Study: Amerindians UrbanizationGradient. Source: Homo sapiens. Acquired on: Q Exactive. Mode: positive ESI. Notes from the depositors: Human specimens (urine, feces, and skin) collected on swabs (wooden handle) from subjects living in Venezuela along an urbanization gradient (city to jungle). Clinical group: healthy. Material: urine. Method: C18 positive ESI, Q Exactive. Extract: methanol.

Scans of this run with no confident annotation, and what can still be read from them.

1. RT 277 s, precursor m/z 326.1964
98.984 999
95.086 692 C7H11+
81.070 525 C6H9+
130.050 464 C5H8NO3+
84.045 350 C4H6NO+
148.061 301 C5H10NO4+
67.055 281 C5H7+
109.101 216 C8H13+
174.992 204
102.055 173 C4H8NO2+
95.049 147 C6H7O+
69.070 130 C5H9+
93.070 124 C7H9+
119.086 96 C9H11+
121.101 94 C9H13+
83.086 92 C6H11+
109.065 88 C7H9O+
107.086 87 C8H11+
135.117 84 C10H15+
55.055 83 C4H7+
179.143 78 C12H19O+
91.054 75 C7H7+
79.054 73 C6H7+
161.133 73 C12H17+
97.065 71 C6H9O+
326.195 65 C17H28NO5+ (precursor)
133.101 65 C10H13+
97.101 63 C7H13+
Assignment: Ion C17H28NO5+, likely [M+H]+ of C17H27NO5; structure open. Likely class: Carboxylic acids and derivatives.

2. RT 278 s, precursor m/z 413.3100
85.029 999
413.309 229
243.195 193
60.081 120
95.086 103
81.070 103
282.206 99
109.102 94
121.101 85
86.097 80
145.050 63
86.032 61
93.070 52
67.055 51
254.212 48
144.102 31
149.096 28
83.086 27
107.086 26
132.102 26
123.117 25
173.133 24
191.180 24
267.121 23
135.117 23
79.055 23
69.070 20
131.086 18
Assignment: Small ions: 121.101 C9H13+, 109.102 C8H13+, 95.086 C7H11+, 93.070 C7H9+, 86.097 C5H12N+, 85.029 C4H5O2+, 81.070 C6H9+, 67.055 C5H7+, 60.081 C3H10N+. Commonly read as 85.029 (the acylcarnitine marker), though other structures fit.

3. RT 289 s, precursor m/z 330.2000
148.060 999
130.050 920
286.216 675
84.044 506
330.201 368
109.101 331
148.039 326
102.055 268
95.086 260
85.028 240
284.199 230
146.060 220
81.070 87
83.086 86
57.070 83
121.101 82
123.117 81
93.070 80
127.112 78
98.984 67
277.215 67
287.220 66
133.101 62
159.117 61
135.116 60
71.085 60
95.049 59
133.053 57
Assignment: Small ions: 159.117 C12H15+, 135.116 C10H15+, 133.101 C10H13+, 130.050 C5H8NO3+, 127.112 C8H15O+, 123.117 C9H15+, 121.101 C9H13+, 109.101 C8H13+, 102.055 C4H8NO2+, 95.086 C7H11+, 93.070 C7H9+, 85.028 C4H5O2+, 84.044 C4H6NO+, 83.086 C6H11+, 81.070 C6H9+, 71.085 C5H11+, 57.070 C4H9+. Commonly read as 84.044 (glutamate or glutamine fragment), though other structures fit.
